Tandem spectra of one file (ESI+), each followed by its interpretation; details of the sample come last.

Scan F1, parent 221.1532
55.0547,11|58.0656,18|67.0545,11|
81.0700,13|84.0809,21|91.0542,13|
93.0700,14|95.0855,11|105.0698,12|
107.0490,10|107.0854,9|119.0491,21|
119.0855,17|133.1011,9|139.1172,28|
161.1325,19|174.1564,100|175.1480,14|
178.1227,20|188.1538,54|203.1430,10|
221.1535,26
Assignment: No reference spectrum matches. No formula scored well. Neutral losses: H2O to 203.1430, CH2O2 to 175.1480, C2H4O2 to 161.1325. Low-mass fragments fit 161.1325 C12H17+, 119.0855 C9H11+, 107.0854 C8H11+, 105.0698 C8H9+, 95.0855 C7H11+, 93.0700 C7H9+, 91.0542 C7H7+, 84.0809 C5H10N+, 81.0700 C6H9+, 67.0545 C5H7+, 58.0656 C3H8N+, 55.0547 C4H7+. Possible markers: 84.0809 (lysine or pipecolate immonium). tR 2.9 min.

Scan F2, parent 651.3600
86.0965,50 "C5H12N+"|116.0705,51 "C5H10NO2+"|120.0807,19 "C8H10N+"|
212.1279,45 "C11H18NO3+"|228.1019,25 "C14H14NO2+"|229.1544,32 "C11H21N2O3+"|
230.1385,15 "C11H20NO4+"|233.1647,23 "C14H21N2O+"|261.1593,20 "C15H21N2O2+"|
264.1225,75 "C14H18NO4+"|311.1743,88 "C19H23N2O2+"|312.1775,17|
339.1701,41 "C20H23N2O3+"|341.1858,100 "C20H25N2O3+"|342.1893,23|
359.1964,84 "C20H27N2O4+"|360.1994,18|369.1806,51 "C21H25N2O4+"|
377.2066,20 "C20H29N2O5+"|387.1910,38 "C21H27N2O5+"|452.2542,28|
482.2645,35
Assignment: Tentative composition C32H51N4O10+. tR 2.9 min.

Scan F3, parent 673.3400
70.0655,33 "C4H8N+"|72.0811,21 "C4H10N+"|84.0809,16 "C5H10N+"|
86.0965,61 "C5H12N+"|110.0714,18 "C5H8N3+"|116.0706,14 "C5H10NO2+"|
120.0808,16 "C8H10N+"|136.0756,13 "C8H10NO+"|138.0525,11 "C5H9NNaO2+"|
159.0914,26 "C10H11N2+"|184.0730,11|240.1357,11|
301.1513,12|304.1141,12|319.1618,18|
364.2208,12|414.2343,21|511.2879,46|
512.2888,11|553.2980,28|554.3044,12|
673.3411,100 "C32H50N4NaO10+ (precursor)"
Assignment: Tentative composition C32H50N4NaO10+. tR 2.9 min.

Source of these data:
Organism: Mus musculus
Mass spectrometer: Q Exactive
Preparation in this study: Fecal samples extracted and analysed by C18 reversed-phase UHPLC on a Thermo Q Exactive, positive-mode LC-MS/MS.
Method: C18 RP UHPLC, Q Exactive, positive mode
Latitude and longitude as deposited: 42.06 N, 87.67 W
Material: feces
Strain: C57BL/6N
Medium: regular chow diet
Time: before sleep disruption
Treatment: control (no sleep disruption)
Project: ONR MouseStudy
